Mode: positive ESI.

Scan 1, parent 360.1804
105.033;180 C7H5O+|163.075;1000 C10H11O2+|164.078;109
-> Tentatively Di(propylene glycol) dibenzoate, CC(COCC(C)OC(=O)c1ccccc1)OC(=O)c1ccccc1 (C20H22O5, [M+NH4]+). tR 360 s.
Possible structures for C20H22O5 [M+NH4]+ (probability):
  Di(propylene glycol) dibenzoate, CC(COCC(C)OC(=O)c1ccccc1)OC(=O)c1ccccc1 (0.51)
  2-(2-benzoyloxypropoxy)propyl benzoate, CC(COC(=O)c1ccccc1)OCC(C)OC(=O)c1ccccc1 (0.14)
  2-(1-benzoyloxypropan-2-yloxy)propyl benzoate, CC(COC(=O)c1ccccc1)OC(C)COC(=O)c1ccccc1 (0.06)
  3-(3-benzoyloxypropoxy)propyl benzoate, O=C(OCCCOCCCOC(=O)c1ccccc1)c1ccccc1 (0.04)
  none of these (0.25)

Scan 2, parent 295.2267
79.054;29|81.033;36|81.070;61 C6H9+|93.070;33|95.049;42 C6H7O+|107.085;37|109.101;48 C8H13+|123.118;31|133.100;54 C10H13+|151.111;207 C10H15O+|152.115;31|153.091;42 C9H13O2+|161.132;48 C12H17+|165.128;31|179.143;34|231.212;49|241.193;33|249.220;43 C17H29O+|259.206;57 C18H27O+|277.216;1000 C18H29O2+|278.219;198|295.228;61 C18H31O3+ precursor
-> Likely the lipid FA 18:3;O (C18H30O3, [M+H]+). tR 360 s.

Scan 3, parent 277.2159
79.056;85|81.034;161 C5H5O+|81.070;128 C6H9+|83.047;83|93.071;54|95.049;130 C6H7O+|107.085;70 C8H11+|109.101;159 C8H13+|121.104;54|123.116;59 C9H15+|125.095;100|133.101;103 C10H13+|147.118;87|151.111;499 C10H15O+|153.095;87|161.132;60 C12H17+|165.126;92|207.137;61 C13H19O2+|215.022;137|231.211;75 C17H27+|259.206;101 C18H27O+|277.216;1000 C18H29O2+ precursor
-> Tentatively the lipid FA 18:4 (C18H28O2, [M+H]+). This scan alone may not settle the call. tR 360 s.

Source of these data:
Source: Homo sapiens
MS platform: maXis
Study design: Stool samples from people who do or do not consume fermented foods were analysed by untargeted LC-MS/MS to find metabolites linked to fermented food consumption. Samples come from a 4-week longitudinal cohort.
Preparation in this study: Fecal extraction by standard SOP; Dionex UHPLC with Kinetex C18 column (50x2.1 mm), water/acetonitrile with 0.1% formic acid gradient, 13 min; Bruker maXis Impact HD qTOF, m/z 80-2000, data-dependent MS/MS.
Material: feces
Dataset: Danone fermentation study
